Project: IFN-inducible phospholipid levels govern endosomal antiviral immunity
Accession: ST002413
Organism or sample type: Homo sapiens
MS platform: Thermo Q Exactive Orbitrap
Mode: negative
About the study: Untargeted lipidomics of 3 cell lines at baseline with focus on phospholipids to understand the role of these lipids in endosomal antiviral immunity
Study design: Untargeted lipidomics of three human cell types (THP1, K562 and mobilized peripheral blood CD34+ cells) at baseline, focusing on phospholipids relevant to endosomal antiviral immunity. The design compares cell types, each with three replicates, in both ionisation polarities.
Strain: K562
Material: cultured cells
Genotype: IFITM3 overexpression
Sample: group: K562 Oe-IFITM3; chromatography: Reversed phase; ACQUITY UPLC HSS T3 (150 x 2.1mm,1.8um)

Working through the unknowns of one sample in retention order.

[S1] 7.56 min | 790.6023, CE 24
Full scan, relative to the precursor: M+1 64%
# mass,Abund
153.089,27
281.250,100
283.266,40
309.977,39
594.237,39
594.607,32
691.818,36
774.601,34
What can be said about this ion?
Composition C43H85NO9P-; not identified further. A better scan would help confirm this.

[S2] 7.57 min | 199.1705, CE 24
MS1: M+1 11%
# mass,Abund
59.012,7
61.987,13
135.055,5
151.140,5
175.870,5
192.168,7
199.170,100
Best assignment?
Best ion formula, uncertain: C12H23O2-.

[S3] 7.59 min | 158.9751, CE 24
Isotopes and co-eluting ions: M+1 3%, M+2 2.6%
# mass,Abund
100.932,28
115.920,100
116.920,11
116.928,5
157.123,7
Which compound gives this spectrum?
Reads as inorganic or metal-containing ion.

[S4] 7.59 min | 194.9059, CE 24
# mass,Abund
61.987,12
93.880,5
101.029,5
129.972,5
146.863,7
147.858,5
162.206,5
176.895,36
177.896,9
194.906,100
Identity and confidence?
Reads as inorganic or metal-containing ion.

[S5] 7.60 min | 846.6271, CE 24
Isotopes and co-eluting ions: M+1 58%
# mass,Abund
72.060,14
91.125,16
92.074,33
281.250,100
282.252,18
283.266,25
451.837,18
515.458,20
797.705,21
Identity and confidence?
Ion C46H89NO10P-, likely [M+CH3COO]- of C44H86NO8P; structure open. A better scan would help confirm this.
Annotated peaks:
281.250 = C18H33O2-
283.266 = C18H35O2-
515.458 = C31H64O3P-

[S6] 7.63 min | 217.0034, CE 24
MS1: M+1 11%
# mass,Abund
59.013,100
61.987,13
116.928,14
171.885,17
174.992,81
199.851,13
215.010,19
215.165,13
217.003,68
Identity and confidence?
Mass differences fit C2H2O to 174.992. Ranked ion formulas (unconfirmed): C4H11O6P2-, score 0.28.

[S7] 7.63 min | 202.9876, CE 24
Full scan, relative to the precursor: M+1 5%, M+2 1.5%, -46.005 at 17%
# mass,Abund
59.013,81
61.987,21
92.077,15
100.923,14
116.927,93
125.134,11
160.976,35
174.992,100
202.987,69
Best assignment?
Mass differences fit CO to 174.992, C2H2O to 160.976.

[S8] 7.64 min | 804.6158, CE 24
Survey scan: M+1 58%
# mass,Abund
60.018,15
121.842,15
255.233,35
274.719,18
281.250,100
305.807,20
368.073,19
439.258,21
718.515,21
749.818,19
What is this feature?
Tentatively the lipid PC O-35:1 (C43H86NO7P, [M+HCOO]-).
Annotated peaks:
255.233 = C16H31O2-
281.250 = C18H33O2-

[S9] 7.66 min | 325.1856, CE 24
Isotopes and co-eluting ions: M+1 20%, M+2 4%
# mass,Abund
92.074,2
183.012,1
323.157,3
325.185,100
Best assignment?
Best ion formula, uncertain: C18H29O3S-. A better scan would help confirm this.

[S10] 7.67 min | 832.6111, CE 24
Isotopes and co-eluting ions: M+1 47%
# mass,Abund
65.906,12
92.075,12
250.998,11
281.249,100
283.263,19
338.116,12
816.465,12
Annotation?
Ion C45H87NO10P-, likely [M+HCOO]- of C44H86NO8P; structure open.
Annotated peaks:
281.249 = C18H33O2-
283.263 = C18H35O2-
338.116 = C16H21NO5P-

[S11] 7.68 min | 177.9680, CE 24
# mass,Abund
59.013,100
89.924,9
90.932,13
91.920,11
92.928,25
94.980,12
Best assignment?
Reads as inorganic or metal-containing ion.

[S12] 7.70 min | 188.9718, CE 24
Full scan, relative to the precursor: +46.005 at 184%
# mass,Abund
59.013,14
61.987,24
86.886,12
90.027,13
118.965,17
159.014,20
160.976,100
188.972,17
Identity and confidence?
Mass differences fit CO to 160.976.

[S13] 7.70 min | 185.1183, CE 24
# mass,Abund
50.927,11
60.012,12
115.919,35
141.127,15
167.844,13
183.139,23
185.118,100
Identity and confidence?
Best ion formula, uncertain: C10H17O3-. The spectrum may be mixed.

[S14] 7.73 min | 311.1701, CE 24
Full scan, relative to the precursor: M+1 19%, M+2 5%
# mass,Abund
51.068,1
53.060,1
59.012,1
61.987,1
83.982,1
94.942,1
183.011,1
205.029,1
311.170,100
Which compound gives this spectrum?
Best ion formula, uncertain: C17H27O3S-. A better scan would help confirm this.

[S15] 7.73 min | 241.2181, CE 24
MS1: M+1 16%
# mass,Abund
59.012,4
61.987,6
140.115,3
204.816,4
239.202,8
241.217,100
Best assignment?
Best ion formula, uncertain: C15H29O2-.

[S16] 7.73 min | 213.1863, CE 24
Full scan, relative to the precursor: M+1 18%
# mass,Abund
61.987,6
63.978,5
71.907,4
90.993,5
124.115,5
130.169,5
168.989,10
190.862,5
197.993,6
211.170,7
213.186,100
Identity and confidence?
Best ion formula, uncertain: C13H25O2-. A better scan would help confirm this.

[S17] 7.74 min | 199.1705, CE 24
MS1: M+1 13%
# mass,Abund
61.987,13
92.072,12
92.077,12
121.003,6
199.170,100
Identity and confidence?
Composition C12H23O2-; not identified further.

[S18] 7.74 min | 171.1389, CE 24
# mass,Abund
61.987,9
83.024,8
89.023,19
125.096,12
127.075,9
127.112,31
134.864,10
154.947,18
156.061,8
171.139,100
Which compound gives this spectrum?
Best ion formula, uncertain: C10H19O2-. A better scan would help confirm this. The spectrum may be mixed.

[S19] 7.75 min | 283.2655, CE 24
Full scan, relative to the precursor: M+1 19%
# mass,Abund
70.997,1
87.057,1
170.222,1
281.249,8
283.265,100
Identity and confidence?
Best ion formula, uncertain: C18H35O2-. Possibly formed in the source.

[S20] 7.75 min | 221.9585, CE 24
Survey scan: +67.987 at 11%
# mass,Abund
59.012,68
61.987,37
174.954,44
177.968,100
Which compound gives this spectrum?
Reads as inorganic or metal-containing ion.

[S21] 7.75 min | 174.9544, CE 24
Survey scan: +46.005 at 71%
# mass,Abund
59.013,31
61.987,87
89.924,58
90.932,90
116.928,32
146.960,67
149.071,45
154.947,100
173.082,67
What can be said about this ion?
Reads as inorganic or metal-containing ion.

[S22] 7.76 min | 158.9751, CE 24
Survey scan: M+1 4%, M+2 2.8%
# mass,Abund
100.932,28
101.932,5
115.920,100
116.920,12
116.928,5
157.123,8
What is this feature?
Reads as inorganic or metal-containing ion.

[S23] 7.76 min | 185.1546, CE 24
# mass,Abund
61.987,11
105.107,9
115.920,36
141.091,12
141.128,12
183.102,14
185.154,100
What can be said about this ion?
Composition C11H21O2-; not identified further. The spectrum may be mixed.

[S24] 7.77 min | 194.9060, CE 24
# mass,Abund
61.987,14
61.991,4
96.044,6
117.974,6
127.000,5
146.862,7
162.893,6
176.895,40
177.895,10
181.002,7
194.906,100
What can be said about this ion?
Reads as inorganic or metal-containing ion.

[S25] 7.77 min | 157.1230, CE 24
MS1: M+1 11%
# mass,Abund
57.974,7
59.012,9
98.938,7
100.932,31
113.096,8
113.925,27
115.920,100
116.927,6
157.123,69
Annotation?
Best ion formula, uncertain: C9H17O2-. Much of the strong signal is not assigned to this ion.
